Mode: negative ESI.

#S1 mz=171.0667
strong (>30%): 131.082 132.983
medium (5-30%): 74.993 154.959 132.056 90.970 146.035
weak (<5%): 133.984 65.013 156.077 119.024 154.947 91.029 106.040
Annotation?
Formula: undetermined. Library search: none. RT = 19.7 min Energy setting: 35.

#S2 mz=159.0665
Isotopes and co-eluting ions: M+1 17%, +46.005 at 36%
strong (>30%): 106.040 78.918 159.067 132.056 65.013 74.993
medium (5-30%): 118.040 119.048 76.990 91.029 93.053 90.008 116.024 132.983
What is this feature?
Losses from the precursor: HCN to 132.056. Fragments with one fitting formula: 132.056 C7H6N3-, 118.040 C6H4N3-, 106.040 C5H4N3-, 91.029 C5H3N2-. Formula: undetermined. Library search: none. RT = 19.7 min Energy setting: 35.

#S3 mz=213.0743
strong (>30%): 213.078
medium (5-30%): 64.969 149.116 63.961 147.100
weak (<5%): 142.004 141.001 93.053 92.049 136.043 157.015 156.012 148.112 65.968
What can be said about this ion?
Fragments with one fitting formula: 92.049 C6H6N-. Formula: undetermined. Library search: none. The spectrum may be mixed. RT = 19.7 min Energy setting: 35.

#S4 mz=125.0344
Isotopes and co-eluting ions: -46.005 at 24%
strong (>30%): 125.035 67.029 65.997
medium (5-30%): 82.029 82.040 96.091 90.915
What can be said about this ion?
Losses from the precursor: HNCO to 82.029. Fragments with one fitting formula: 82.029 C4H4NO-, 67.029 C3H3N2-. Formula: undetermined. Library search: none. RT = 19.8 min Energy setting: 35.

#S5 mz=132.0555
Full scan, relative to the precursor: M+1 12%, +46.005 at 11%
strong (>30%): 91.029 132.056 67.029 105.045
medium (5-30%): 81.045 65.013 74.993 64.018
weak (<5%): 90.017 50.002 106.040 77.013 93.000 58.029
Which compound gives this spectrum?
Losses from the precursor: HCN to 105.045. Fragments with one fitting formula: 105.045 C6H5N2-, 91.029 C5H3N2-, 64.018 C4H2N-. Formula: undetermined. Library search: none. RT = 19.8 min Energy setting: 35.

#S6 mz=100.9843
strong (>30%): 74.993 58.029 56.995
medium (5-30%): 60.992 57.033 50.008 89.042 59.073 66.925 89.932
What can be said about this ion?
Losses from the precursor: CO2 to 56.995. Formula: undetermined. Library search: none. The spectrum may be mixed. RT = 19.8 min Energy setting: 35.

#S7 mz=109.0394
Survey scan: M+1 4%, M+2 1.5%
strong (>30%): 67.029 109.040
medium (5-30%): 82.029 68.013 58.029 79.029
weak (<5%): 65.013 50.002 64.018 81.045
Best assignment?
Losses from the precursor: HCN to 82.029, C2H2O to 67.029. Fragments with one fitting formula: 82.029 C4H4NO-, 79.029 C4H3N2-, 68.013 C3H2NO-, 67.029 C3H3N2-. Formula: undetermined. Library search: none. RT = 19.8 min Energy setting: 35.

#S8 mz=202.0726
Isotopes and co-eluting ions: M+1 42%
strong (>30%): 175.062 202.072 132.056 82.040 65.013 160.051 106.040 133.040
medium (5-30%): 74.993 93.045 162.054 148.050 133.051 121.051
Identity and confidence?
Fragments with one fitting formula: 133.051 C6H5N4-, 121.051 C5H5N4-, 106.040 C5H4N3-, 93.045 C5H5N2-, 82.040 C3H4N3-. Formula: undetermined. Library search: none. RT = 19.8 min Energy setting: 35.

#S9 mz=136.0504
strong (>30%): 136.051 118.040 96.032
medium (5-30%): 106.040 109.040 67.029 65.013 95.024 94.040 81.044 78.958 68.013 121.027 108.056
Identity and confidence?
Losses from the precursor: H2O to 118.040, HCN to 109.040, CH2O to 106.040, C2H2O to 94.040. Fragments with one fitting formula: 118.040 C6H4N3-, 109.040 C5H5N2O-, 108.056 C5H6N3-, 106.040 C5H4N3-, 95.024 C4H3N2O-, 94.040 C4H4N3-, 81.044 C4H5N2-, 68.013 C3H2NO-, 67.029 C3H3N2-. Formula: undetermined. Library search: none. RT = 19.8 min Energy setting: 35.

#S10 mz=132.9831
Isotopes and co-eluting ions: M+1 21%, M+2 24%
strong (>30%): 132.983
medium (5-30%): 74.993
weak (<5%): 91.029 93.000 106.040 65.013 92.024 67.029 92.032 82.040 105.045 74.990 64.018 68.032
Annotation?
Formula: undetermined. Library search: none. RT = 19.9 min Energy setting: 35.

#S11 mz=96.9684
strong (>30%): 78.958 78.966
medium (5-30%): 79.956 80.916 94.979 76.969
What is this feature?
Reads as inorganic or metal-containing ion. The spectrum may be mixed. RT = 19.9 min Energy setting: 35.

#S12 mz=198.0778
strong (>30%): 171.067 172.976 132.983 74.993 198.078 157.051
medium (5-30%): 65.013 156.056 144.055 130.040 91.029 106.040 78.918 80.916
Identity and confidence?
Fragments with one fitting formula: 144.055 C8H6N3-, 130.040 C7H4N3-, 106.040 C5H4N3-, 91.029 C5H3N2-. Formula: undetermined. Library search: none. RT = 19.9 min Energy setting: 35.

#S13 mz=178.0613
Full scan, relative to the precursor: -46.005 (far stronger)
strong (>30%): 178.061 [precursor] 109.040 [C5H5N2O-] 61.987 151.050 [C7H7N2O2-] 82.040 [C3H4N3-] 81.045 [C4H5N2-] 65.997 [C3NO-] 121.040 [C6H5N2O-] 119.024 67.029 [C3H3N2-] 137.940 136.050 [C6H6N3O-] 137.035 [C6H5N2O2-] 95.024 [C4H3N2O-]
What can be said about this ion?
Tentative composition C8H8N3O2-. This spectrum alone may not be enough to confirm it. RT = 19.9 min Energy setting: 35.

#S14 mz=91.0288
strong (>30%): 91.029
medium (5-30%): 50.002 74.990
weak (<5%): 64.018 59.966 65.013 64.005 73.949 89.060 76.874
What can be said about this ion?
Fragments with one fitting formula: 64.018 C4H2N-. Formula: undetermined. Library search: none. The spectrum may be mixed. RT = 19.9 min Energy setting: 35.

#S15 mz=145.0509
strong (>30%): 118.040 [C6H4N3-] 145.051 [precursor]
medium (5-30%): 77.013 [C4HN2-] 65.013 [C3HN2-] 64.018 [C4H2N-] 105.032
weak (<5%): 119.024 104.024 101.059 130.027 92.024 62.980 91.029 57.928
Annotation?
Tentative composition C7H5N4-. RT = 19.9 min Energy setting: 35.

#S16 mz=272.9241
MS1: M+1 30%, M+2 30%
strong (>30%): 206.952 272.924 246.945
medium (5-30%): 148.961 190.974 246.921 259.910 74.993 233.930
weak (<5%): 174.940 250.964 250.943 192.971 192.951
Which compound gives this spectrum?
Reads as inorganic or metal-containing ion. RT = 19.9 min Energy setting: 35.

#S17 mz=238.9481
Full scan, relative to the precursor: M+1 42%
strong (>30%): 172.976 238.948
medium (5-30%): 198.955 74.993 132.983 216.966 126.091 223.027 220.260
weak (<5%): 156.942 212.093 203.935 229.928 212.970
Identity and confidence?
Reads as inorganic or metal-containing ion. RT = 19.9 min Energy setting: 35.

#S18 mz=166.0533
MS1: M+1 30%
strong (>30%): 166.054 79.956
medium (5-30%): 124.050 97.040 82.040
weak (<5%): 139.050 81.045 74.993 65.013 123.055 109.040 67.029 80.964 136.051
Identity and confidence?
Formula: undetermined. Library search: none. RT = 19.9 min Energy setting: 35.

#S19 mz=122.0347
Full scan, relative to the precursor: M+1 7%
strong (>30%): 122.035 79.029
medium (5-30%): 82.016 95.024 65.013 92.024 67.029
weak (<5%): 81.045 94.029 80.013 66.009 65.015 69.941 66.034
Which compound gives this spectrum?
Losses from the precursor: HCN to 95.024, CH2O to 92.024, HNCO to 79.029. Fragments with one fitting formula: 95.024 C4H3N2O-, 92.024 C4H2N3-, 80.013 C4H2NO-, 79.029 C4H3N2-, 67.029 C3H3N2-. Formula: undetermined. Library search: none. RT = 20.0 min Energy setting: 35.

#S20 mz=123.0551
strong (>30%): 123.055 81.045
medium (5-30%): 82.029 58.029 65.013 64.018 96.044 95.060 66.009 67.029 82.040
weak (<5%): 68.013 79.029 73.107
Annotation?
Losses from the precursor: HCN to 96.044, C2H2O to 81.045. Fragments with one fitting formula: 95.060 C5H7N2-, 82.040 C3H4N3-, 82.029 C4H4NO-, 81.045 C4H5N2-, 68.013 C3H2NO-, 67.029 C3H3N2-, 64.018 C4H2N-. Formula: undetermined. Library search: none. RT = 20.0 min Energy setting: 35.

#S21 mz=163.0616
strong (>30%): 121.051 [C5H5N4-] 82.040 [C3H4N3-] 163.062 [precursor]
medium (5-30%): 136.051 [C6H6N3O-] 121.040 [C6H5N2O-] 120.056 [C6H6N3-] 65.013 [C3HN2-] 146.035 [C7H4N3O-] 95.060 [C5H7N2-] 81.045 [C4H5N2-] 97.039 [C4H5N2O-] 120.043 65.997 [C3NO-] 106.040 [C5H4N3-]
Annotation?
Tentative composition C7H7N4O-. This spectrum alone may not be enough to confirm it. RT = 20.0 min Energy setting: 35.

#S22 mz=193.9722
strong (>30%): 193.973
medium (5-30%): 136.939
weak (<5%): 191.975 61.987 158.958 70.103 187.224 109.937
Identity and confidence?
Reads as inorganic or metal-containing ion. This scan alone may not settle the call. RT = 20.0 min Energy setting: 35.

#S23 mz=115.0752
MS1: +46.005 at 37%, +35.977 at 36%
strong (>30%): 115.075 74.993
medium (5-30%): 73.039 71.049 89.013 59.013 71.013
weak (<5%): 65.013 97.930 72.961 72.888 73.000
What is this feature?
Losses from the precursor: C4H8 to 59.013. Fragments with one fitting formula: 73.039 C2H5N2O-, 71.013 C3H3O2-, 59.013 C2H3O2-. Formula: undetermined. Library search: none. RT = 20.0 min Energy setting: 35.

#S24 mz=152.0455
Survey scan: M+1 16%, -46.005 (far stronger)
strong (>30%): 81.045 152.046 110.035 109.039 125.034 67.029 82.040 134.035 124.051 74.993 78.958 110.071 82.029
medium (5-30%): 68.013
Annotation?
Losses from the precursor: H2O to 134.035, HCN to 125.034, C2H2O to 110.035, HNCO to 109.039. Fragments with one fitting formula: 125.034 C5H5N2O2-, 110.035 C4H4N3O-, 109.039 C5H5N2O-, 82.040 C3H4N3-, 82.029 C4H4NO-, 81.045 C4H5N2-, 68.013 C3H2NO-, 67.029 C3H3N2-. Formula: undetermined. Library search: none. RT = 20.0 min Energy setting: 35.

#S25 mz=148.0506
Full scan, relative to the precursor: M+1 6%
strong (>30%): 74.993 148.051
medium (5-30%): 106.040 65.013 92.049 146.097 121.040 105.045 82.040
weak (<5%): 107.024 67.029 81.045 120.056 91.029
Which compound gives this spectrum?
Losses from the precursor: C2H2O to 106.040. Fragments with one fitting formula: 106.040 C5H4N3-, 105.045 C6H5N2-, 92.049 C6H6N-, 82.040 C3H4N3-. Formula: undetermined. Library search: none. RT = 20.1 min Energy setting: 35.

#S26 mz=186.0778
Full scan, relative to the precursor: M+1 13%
strong (>30%): 121.051 [C5H5N4-] 159.067 [C8H7N4-] 186.078 [precursor]
medium (5-30%): 144.056 [C8H6N3-] 65.013 [C3HN2-] 132.056 [C7H6N3-] 106.040 [C5H4N3-] 145.051 [C7H5N4-] 120.056 [C6H6N3-] 160.051 91.029 [C5H3N2-] 80.916 159.055
weak (<5%): 117.045 [C7H5N2-]
Identity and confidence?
Tentative composition C9H8N5-. This spectrum alone may not be enough to confirm it. RT = 20.1 min Energy setting: 35.

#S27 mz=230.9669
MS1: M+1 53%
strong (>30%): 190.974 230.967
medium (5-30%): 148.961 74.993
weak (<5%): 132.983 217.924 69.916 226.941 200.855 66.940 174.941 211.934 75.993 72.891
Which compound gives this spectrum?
Reads as inorganic or metal-containing ion. RT = 20.1 min Energy setting: 35.

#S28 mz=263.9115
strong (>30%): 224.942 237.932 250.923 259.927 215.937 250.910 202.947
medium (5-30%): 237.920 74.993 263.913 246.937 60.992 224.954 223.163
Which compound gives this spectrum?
Reads as inorganic or metal-containing ion. RT = 20.1 min Energy setting: 35.

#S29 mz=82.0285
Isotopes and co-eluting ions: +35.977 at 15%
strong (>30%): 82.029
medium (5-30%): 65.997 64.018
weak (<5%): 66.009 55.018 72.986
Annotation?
Losses from the precursor: H2O to 64.018, HCN to 55.018. Fragments with one fitting formula: 64.018 C4H2N-, 55.018 C3H3O-. Formula: undetermined. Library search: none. RT = 20.1 min Energy setting: 35.

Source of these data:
Instrument: Q Exactive
Sample metadata: dose: 90 nM; treatment: 13C7,15N-labelled homarine; material: marine particulate matter on filter; method: HILIC negative mode DDA; setting: Puget Sound seawater, 8 m depth, summer; time: 48 hours; latitude and longitude as deposited: 48.15 N, 123.01 W
Study: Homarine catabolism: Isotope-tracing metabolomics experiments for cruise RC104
